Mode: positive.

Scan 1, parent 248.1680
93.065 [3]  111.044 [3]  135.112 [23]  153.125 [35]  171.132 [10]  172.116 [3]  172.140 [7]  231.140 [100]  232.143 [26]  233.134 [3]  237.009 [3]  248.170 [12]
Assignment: Tentative composition C12H26NO2S+. This ion alone may not settle the call. (p = 0.75). Observed at 3.2 min.
Peak assignments: m/z 231.140 C12H23O2S+ (loss of NH3)

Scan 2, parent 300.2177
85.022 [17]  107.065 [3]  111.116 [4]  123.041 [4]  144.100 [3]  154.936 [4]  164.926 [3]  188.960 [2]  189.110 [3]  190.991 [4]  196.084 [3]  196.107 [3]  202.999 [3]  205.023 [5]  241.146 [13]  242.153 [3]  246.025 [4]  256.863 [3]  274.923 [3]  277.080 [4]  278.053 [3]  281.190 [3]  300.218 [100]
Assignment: Tentative composition C16H30NO4+. A better scan would help confirm this. Observed at 3.1 min.

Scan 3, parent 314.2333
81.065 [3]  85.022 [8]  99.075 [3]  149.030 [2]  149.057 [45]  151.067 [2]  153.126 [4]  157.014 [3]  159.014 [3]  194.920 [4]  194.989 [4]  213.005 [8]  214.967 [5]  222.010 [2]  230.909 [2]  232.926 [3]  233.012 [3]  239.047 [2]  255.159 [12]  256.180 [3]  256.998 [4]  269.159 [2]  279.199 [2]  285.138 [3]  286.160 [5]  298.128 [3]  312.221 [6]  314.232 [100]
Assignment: Ion formula C17H32NO4+; adduct and structure open. A better scan would help confirm this. (p = 0.96). Observed at 3.3 min.
Peak assignments: m/z 149.057 C9H9O2+ | m/z 153.126 C10H17O+ | m/z 255.159 C14H23O4+ (loss of C3H9N) | m/z 314.232 C17H32NO4+ precursor

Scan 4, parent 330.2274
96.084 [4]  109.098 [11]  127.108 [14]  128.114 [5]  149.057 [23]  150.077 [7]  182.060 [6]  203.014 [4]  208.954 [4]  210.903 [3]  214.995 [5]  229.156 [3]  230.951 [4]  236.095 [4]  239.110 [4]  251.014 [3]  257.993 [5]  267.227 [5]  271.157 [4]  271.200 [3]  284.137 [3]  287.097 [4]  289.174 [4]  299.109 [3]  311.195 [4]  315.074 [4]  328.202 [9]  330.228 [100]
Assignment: Ion formula C17H32NO5+; adduct and structure open. A better scan would help confirm this. Observed at 3.0 min.

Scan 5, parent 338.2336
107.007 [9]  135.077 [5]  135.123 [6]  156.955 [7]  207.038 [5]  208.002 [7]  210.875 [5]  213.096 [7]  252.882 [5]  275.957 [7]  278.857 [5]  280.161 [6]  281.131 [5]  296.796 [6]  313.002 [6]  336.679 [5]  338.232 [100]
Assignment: Tentative composition C19H32NO4+. A better scan would help confirm this. Observed at 3.4 min.

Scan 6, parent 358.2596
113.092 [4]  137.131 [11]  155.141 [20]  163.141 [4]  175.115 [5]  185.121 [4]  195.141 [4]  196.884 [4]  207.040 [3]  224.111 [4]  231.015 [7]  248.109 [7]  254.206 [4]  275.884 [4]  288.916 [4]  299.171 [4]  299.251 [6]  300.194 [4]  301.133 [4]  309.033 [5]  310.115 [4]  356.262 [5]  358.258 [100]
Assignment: Ion formula C19H36NO5+; adduct and structure open. A better scan would help confirm this. Observed at 3.4 min.

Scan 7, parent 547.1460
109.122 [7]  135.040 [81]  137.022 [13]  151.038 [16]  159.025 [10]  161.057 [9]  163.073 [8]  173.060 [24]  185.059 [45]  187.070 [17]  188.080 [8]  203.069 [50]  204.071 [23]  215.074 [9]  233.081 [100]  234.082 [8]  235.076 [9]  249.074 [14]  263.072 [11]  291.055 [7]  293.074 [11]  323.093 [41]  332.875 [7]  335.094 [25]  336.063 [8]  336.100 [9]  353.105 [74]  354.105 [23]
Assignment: C26H27O13+; most likely C26H26O13 as [M+H]+. No structure assigned. (p = 0.80). Observed at 3.2 min.
Peak assignments: m/z 137.022 C7H5O3+ | m/z 151.038 C8H7O3+ | m/z 173.060 C11H9O2+ | m/z 185.059 C12H9O2+ | m/z 203.069 C12H11O3+ | m/z 215.074 C6H15O8+ | m/z 233.081 C13H13O4+ | m/z 235.076 C16H11O2+ | m/z 249.074 C13H13O5+ | m/z 263.072 C10H15O8+ | m/z 291.055 C7H15O12+ | m/z 335.094 C13H19O10+

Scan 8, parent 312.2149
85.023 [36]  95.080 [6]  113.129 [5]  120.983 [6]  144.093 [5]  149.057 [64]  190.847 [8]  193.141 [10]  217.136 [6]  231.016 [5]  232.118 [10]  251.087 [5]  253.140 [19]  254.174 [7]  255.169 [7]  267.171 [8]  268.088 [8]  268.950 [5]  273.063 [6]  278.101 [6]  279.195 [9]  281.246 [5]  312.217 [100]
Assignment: Tentative composition C17H30NO4+. A better scan would help confirm this. (p = 0.88). Observed at 3.3 min.
Peak assignments: m/z 149.057 C9H9O2+ | m/z 193.141 C9H21O4+ | m/z 253.140 C14H21O4+ (loss of C3H9N) | m/z 254.174 C14H24NO3+ (loss of C3H6O) | m/z 312.217 C17H30NO4+ precursor

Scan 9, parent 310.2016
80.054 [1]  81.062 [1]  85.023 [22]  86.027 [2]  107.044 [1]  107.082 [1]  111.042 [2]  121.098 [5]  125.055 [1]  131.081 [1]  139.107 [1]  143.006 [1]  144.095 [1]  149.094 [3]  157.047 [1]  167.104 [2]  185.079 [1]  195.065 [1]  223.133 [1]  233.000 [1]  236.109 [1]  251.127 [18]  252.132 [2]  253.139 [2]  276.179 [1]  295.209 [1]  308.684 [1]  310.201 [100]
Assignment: Ion formula C17H28NO4+; adduct and structure open. Observed at 3.1 min.

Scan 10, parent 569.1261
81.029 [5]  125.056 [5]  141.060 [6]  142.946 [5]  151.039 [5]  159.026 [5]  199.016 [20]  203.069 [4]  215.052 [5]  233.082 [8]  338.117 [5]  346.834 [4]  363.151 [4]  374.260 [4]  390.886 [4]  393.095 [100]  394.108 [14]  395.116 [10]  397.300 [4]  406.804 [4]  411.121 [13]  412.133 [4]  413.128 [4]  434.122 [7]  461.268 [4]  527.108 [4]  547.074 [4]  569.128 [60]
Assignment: Tentative composition C26H26NaO13+. (p = 0.78). Observed at 3.2 min.
Peak assignments: m/z 125.056 C5H10NaO2+ | m/z 151.039 C8H7O3+ | m/z 159.026 C4H8NaO5+ | m/z 233.082 C13H13O4+ | m/z 527.108 C24H24NaO12+ (loss of C2H2O) | m/z 569.128 C26H26NaO13+ precursor

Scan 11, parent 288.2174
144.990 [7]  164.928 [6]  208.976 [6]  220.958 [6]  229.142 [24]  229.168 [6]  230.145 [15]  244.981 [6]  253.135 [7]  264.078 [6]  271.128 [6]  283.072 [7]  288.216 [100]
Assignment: Ion formula C15H30NO4+; adduct and structure open. A better scan would help confirm this. Observed at 3.0 min.

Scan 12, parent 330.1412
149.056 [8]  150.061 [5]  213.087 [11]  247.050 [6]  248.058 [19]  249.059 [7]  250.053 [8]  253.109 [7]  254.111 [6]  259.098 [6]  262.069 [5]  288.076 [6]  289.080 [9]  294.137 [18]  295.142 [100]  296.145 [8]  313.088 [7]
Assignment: Reads as metal adduct ion. (p = 0.51). Observed at 3.1 min.

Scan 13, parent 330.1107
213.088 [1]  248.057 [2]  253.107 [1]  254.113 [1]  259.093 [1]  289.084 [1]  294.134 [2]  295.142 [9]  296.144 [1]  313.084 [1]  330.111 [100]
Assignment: Tentative composition C16H17ClN5O+. (p = 0.63). Observed at 3.0 min.
Peak assignments: m/z 248.057 C12H11ClN3O+ (loss of C4H6N2) | m/z 253.107 C14H13N4O+ (loss of C2H4ClN) | m/z 289.084 C14H14ClN4O+ (loss of C2H3N) | m/z 294.134 C16H16N5O+ (loss of HCl) | m/z 313.084 C16H14ClN4O+ (loss of NH3) | m/z 330.111 C16H17ClN5O+ precursor

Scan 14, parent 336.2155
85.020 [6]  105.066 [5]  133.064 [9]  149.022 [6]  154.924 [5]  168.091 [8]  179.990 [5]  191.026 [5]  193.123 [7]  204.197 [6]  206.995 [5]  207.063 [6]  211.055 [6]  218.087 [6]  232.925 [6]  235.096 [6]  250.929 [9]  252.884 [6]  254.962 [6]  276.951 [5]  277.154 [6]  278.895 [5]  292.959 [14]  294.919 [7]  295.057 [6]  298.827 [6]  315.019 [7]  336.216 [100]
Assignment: Tentative composition C19H30NO4+. A better scan would help confirm this. Observed at 3.2 min.

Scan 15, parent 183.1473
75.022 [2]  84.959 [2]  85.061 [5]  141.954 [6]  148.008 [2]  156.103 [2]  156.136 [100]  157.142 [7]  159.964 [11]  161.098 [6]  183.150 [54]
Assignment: Ion formula C10H19N2O+; adduct and structure open. A better scan would help confirm this. Some main peaks are unassigned, so the spectrum may be mixed. Observed at 3.0 min.

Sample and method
Species: Homo sapiens
Instrument: maXis
Material: urine
Clinical group: healthy
Project: DrugMetabolism
Tags: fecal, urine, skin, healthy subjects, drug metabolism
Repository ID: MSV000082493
